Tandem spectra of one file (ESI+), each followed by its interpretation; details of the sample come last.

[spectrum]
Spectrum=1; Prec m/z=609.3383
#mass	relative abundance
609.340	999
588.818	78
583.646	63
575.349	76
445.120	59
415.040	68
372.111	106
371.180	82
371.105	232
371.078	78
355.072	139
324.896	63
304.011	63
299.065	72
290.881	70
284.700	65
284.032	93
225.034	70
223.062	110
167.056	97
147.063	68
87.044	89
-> Losses from the precursor: H2S to 575.349. Retention time: 11.4 min.

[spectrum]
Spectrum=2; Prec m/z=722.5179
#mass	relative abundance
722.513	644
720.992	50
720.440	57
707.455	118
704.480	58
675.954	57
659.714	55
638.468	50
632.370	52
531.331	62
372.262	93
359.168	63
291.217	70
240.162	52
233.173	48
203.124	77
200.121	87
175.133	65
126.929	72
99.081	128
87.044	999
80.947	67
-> Unassigned. Retention time: 12.3 min.

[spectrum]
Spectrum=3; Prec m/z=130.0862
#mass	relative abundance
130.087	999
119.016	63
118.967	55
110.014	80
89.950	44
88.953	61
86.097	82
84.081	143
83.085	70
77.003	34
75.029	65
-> Ion formula C6H12NO2+; adduct and structure open. Retention time: 9.1 min.

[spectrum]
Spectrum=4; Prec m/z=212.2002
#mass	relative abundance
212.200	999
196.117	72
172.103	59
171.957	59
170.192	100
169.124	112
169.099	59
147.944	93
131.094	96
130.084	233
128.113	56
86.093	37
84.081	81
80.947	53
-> Best ion formula, uncertain: C13H26NO+. This spectrum alone may not be enough to confirm it. Retention time: 12.8 min.

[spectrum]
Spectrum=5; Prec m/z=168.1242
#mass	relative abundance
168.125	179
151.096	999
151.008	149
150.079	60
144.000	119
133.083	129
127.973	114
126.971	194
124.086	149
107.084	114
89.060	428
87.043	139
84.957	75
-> No annotation. Retention time: 9.0 min.

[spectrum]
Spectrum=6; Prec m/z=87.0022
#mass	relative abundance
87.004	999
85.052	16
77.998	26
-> Reads as inorganic or metal-containing ion. This scan alone may not settle the call. Retention time: 15.0 min.

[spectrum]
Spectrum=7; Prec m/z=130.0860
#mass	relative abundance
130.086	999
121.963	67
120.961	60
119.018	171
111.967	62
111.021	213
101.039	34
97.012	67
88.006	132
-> Ion formula C6H12NO2+; adduct and structure open. Retention time: 10.6 min.

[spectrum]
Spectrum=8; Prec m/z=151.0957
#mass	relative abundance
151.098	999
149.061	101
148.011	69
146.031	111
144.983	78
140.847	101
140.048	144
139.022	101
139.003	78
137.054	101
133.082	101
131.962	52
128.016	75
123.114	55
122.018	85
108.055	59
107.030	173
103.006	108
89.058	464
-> Best ion formula, uncertain: C6H15O4+. Retention time: 3.1 min.

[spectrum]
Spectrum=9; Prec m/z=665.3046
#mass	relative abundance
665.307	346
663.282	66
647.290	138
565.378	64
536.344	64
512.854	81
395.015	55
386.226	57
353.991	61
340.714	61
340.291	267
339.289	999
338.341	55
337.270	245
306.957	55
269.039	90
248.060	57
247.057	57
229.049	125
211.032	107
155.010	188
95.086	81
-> Losses from the precursor: H2O to 647.290. Candidate ion formulas, none certain: C29H50N2O13P+ (score 0.18, explains 88%). Retention time: 8.0 min.

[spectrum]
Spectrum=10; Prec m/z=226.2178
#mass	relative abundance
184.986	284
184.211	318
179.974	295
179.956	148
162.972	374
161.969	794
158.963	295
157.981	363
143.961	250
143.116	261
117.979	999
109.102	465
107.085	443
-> No confident match or formula. Retention time: 12.3 min.

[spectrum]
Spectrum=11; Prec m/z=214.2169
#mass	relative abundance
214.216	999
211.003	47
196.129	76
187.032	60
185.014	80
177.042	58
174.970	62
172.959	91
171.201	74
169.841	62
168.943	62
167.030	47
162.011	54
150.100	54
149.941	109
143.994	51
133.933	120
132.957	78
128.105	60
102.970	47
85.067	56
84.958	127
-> Best ion formula, uncertain: C13H28NO+. This spectrum alone may not be enough to confirm it. Retention time: 7.4 min.

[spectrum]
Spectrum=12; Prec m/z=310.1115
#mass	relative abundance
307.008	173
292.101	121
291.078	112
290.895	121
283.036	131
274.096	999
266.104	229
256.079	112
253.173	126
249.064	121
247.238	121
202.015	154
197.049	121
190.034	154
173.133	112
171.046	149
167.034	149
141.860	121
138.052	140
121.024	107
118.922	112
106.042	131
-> Best ion formula, uncertain: C11H20NO9+. Some main peaks are unassigned, so the spectrum may be mixed. Retention time: 3.3 min.

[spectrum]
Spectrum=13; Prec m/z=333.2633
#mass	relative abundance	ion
325.177	77
309.075	81
297.250	309
296.160	120
292.901	74
280.232	110
279.231	999	C18H31O2+ loss of 3 H2O
203.127	170	C10H19O4+ loss of C8H18O
202.109	125
201.147	297	C11H21O3+ loss of C7H16O2
195.137	69
183.137	132	C11H19O2+ loss of C7H18O3
169.122	84	C10H17O2+ loss of C8H20O3
165.124	81
149.131	77	C11H17+ loss of C7H20O5
147.117	69	C11H15+ loss of C7H22O5
127.108	72
125.093	81
123.118	103
121.101	117	C9H13+
97.061	89
81.070	153	C6H9+
-> Ion C18H37O5+, likely [M+H]+ of C18H36O5; structure open. Likely class: Fatty Acyls. Retention time: 5.8 min.
Structure candidates for C18H36O5 [M+H]+, most likely first: Isophloionolic acid, O=C(O)CCCCCCCC(O)C(O)CCCCCCCCO: 15%; 9,10,12-trihydroxyoctadecanoic acid, CCCCCCC(O)CC(O)C(O)CCCCCCCC(=O)O: 12%; 9,10,13-trihydroxystearic acid, CCCCCC(O)CCC(O)C(O)CCCCCCCC(=O)O: 9%; 11,12,13-trihydroxyoctadecanoic acid, CCCCCC(O)C(O)C(O)CCCCCCCCCC(=O)O: 3%; 9,10,14-trihydroxyoctadecanoic acid, CCCCC(O)CCCC(O)C(O)CCCCCCCC(=O)O: 3%; something else: 58%

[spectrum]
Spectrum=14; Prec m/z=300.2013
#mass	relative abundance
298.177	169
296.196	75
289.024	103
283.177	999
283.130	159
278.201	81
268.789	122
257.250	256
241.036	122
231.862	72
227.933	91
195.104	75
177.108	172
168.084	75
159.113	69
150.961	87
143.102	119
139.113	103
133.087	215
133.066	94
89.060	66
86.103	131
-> Unassigned. Retention time: 2.2 min.

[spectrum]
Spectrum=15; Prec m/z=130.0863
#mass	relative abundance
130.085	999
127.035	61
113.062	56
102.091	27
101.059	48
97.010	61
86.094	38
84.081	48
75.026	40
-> Ion formula C6H12NO2+; adduct and structure open. Retention time: 8.6 min.

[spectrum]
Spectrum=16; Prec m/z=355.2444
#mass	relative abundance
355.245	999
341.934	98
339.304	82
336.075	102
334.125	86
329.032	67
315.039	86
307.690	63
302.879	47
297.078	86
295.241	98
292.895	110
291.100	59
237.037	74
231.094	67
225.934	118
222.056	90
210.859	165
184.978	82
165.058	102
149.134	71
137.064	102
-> Best ion formula, uncertain: C18H36NaO5+. This ion alone may not settle the call. Retention time: 5.8 min.

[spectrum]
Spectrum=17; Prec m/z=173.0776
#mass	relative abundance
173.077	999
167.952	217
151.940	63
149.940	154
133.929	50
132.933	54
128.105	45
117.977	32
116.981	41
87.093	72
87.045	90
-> No annotation. Retention time: 13.8 min.

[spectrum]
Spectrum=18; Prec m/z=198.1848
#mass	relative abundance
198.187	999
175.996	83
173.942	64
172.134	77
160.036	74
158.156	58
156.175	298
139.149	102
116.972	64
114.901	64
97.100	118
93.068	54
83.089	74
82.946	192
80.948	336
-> Losses from the precursor: C2H2O to 156.175. Retention time: 14.0 min.

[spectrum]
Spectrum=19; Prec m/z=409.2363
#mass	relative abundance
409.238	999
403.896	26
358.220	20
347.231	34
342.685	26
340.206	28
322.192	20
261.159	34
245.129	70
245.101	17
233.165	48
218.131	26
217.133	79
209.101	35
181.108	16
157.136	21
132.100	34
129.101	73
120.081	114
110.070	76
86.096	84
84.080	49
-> No confident match or formula. Retention time: 3.0 min.

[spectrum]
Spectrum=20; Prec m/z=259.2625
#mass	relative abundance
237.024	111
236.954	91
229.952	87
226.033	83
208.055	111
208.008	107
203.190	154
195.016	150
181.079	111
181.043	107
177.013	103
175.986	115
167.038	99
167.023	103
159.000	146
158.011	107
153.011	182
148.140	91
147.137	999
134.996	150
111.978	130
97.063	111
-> Best ion formula, uncertain: C16H35O2+. Some main peaks are unassigned, so the spectrum may be mixed. Retention time: 3.7 min.

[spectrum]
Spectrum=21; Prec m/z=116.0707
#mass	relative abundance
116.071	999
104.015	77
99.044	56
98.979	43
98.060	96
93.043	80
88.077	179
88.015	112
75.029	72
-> Ion C5H10NO2+, likely [M+H]+ of C5H9NO2; structure open. Retention time: 2.6 min.

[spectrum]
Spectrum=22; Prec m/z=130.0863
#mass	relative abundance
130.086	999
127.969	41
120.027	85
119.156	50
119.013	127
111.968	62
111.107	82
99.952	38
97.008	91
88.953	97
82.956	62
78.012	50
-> Ion formula C6H12NO2+; adduct and structure open. Retention time: 10.2 min.

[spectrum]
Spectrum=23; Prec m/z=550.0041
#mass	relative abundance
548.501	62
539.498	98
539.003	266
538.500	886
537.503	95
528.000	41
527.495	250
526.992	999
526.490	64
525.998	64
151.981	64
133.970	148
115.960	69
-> Reads as inorganic or metal-containing ion. This scan alone may not settle the call. Retention time: 15.0 min.

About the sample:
Instrument: maXis
Run type: blank
Title: CalTech murine model autism study
Repository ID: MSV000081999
